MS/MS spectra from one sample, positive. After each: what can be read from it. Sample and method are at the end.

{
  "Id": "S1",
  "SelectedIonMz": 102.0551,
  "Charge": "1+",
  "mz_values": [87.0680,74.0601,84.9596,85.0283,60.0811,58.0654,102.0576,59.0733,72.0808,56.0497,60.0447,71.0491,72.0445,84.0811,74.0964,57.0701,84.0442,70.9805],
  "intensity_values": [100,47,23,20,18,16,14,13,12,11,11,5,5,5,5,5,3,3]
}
C4H8NO2+; most likely C4H7NO2 as [M+H]+. No structure assigned. The spectrum may be mixed. RT = 12.1 min Energy setting: 32.

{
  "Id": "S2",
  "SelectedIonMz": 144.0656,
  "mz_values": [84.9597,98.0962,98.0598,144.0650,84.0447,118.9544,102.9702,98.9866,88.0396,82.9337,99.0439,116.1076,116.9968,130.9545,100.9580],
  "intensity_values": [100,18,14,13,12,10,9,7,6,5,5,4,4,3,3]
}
Ion formula probably C6H10NO3+. This spectrum alone may not be enough to confirm it. Much of the strong signal is not assigned to this ion. The spectrum may be mixed. RT = 12.1 min Energy setting: 32.

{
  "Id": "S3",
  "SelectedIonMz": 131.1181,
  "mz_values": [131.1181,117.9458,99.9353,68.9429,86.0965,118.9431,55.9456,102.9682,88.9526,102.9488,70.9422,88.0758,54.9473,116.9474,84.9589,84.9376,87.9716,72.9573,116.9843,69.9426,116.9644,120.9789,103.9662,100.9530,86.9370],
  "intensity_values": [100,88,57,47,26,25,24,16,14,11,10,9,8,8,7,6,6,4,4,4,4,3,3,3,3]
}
Likely inorganic or metal-containing ion. Estimated probability 0.80. The spectrum may be mixed. RT = 12.1 min Energy setting: 32.

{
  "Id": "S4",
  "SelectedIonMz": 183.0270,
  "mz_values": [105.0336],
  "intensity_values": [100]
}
Likely inorganic or metal-containing ion. This scan alone may not settle the call. Estimated probability 0.78. The spectrum may be mixed. RT = 12.1 min Energy setting: 32.

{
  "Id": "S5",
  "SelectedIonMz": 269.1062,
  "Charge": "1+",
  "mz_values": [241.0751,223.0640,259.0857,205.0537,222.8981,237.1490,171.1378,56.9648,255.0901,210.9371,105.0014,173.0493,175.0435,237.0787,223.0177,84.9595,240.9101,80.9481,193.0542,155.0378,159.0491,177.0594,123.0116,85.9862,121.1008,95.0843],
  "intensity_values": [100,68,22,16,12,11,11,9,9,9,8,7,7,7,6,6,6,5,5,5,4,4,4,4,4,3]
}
Reads as calcium adduct ion (CaC12H21O4+). Estimated probability 0.52. RT = 12.1 min Energy setting: 32.

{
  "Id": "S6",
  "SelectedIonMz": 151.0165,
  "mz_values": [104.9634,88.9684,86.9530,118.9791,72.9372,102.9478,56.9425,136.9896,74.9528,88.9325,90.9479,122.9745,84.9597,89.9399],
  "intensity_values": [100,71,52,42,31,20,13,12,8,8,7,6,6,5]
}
Likely inorganic or metal-containing ion. Estimated probability 0.80. The spectrum may be mixed. RT = 12.1 min Energy setting: 32.

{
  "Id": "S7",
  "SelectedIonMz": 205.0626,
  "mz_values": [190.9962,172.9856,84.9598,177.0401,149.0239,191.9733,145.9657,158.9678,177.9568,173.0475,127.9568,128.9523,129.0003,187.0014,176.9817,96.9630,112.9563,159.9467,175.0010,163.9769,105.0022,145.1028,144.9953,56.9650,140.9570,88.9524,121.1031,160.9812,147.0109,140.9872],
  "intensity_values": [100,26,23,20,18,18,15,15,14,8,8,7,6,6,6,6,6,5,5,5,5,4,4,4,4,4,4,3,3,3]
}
Ion formula probably C13H10NaO+. This ion alone may not settle the call. Much of the strong signal is not assigned to this ion. The spectrum may be mixed. RT = 12.1 min Energy setting: 32.

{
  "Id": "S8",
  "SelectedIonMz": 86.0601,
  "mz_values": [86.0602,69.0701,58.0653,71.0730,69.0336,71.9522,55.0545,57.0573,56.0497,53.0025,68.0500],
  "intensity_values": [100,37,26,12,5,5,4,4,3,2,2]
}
C4H8NO+; most likely C4H7NO as [M+H]+. No structure assigned. The spectrum may be mixed. RT = 12.1 min Energy setting: 32.

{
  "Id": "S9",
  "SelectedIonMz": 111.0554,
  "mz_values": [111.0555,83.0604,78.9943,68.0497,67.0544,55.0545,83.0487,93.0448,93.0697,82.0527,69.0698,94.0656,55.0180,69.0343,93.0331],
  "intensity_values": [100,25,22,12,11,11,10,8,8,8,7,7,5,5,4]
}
C5H7N2O+; most likely C5H6N2O as [M+H]+. No structure assigned. Estimated probability 0.83. The spectrum may be mixed. RT = 12.1 min Energy setting: 32.
Ranked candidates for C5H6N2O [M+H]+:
- Imidazole-4-acetaldehyde, O=CCc1c[nH]cn1 (44%)
- other (56%)
Peak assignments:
- 55.0180 = C3H3O+ (loss of C2H4N2)
- 55.0545 = C4H7+ (loss of CN2O)
- 68.0497 = C4H6N+ (loss of HNCO)
- 69.0343 = C4H5O+ (loss of CH2N2)
- 83.0604 = C4H7N2+ (loss of CO)
- 93.0448 = C5H5N2+ (loss of H2O)
- 111.0555 = precursor

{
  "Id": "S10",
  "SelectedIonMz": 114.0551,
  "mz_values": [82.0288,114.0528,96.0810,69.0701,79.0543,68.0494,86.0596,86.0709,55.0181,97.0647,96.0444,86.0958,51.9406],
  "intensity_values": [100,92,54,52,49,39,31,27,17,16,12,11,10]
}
C5H8NO2+; most likely C5H7NO2 as [M+H]+. No structure assigned. The spectrum may be mixed. RT = 12.1 min Energy setting: 32.

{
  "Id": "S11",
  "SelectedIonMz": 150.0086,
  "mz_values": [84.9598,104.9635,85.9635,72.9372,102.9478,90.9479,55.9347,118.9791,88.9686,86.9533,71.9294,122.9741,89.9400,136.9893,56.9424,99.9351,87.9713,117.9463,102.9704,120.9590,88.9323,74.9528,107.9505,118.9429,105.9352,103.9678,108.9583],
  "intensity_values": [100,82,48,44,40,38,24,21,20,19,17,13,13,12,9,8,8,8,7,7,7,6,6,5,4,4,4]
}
Likely inorganic or metal-containing ion. Estimated probability 0.80. The spectrum may be mixed. RT = 12.1 min Energy setting: 32.

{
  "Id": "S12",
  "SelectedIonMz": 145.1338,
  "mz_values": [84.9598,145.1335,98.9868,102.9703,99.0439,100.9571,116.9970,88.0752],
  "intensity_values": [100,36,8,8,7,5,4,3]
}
Ion formula probably C7H17N2O+. Much of the strong signal is not assigned to this ion. The spectrum may be mixed. RT = 12.1 min Energy setting: 32.

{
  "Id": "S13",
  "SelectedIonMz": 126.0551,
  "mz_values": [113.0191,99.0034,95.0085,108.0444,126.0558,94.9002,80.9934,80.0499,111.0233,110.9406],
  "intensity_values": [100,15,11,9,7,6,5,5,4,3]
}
Ion formula probably C6H8NO2+. Much of the strong signal is not assigned to this ion. The spectrum may be mixed. RT = 12.1 min Energy setting: 32.

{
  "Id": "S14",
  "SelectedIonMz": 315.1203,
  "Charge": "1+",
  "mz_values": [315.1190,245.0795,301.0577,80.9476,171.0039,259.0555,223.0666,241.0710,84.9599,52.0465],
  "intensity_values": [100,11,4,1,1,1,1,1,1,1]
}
C16H20NaO5+; most likely C16H20O5 as [M+Na]+. No structure assigned. Estimated probability 0.82. RT = 12.1 min Energy setting: 32.
Ranked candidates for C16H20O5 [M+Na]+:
- CCCCOC(=O)c1ccccc1C(=O)OCC1(C)CO1 (in silico) (7%)
- 2-O-butanoyl 1-O-butyl benzene-1,2-dicarboxylate, CCCCOC(=O)c1ccccc1C(=O)OC(=O)CCC (4%)
- other (89%)
Peak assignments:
- 245.0795 = C12H14NaO4+ (loss of C4H6O)
- 315.1190 = precursor

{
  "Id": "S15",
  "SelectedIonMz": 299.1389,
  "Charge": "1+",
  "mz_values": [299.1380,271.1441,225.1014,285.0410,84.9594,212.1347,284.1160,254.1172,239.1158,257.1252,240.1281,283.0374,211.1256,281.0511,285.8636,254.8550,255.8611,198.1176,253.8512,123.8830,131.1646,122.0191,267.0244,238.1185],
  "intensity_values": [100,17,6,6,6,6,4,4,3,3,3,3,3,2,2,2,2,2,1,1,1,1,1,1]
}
Ion formula probably C17H19N2O3+. RT = 12.1 min Energy setting: 32.

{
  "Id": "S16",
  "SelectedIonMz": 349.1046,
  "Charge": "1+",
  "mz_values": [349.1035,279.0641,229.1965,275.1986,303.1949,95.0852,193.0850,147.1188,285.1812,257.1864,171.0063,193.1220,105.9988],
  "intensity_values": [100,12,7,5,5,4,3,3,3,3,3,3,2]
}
Ion formula probably C19H18NaO5+. This scan alone may not settle the call. RT = 12.1 min Energy setting: 32.

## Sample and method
Source: Homo sapiens
MS platform: Thermo Q Exactive HF-X Orbitrap
Sample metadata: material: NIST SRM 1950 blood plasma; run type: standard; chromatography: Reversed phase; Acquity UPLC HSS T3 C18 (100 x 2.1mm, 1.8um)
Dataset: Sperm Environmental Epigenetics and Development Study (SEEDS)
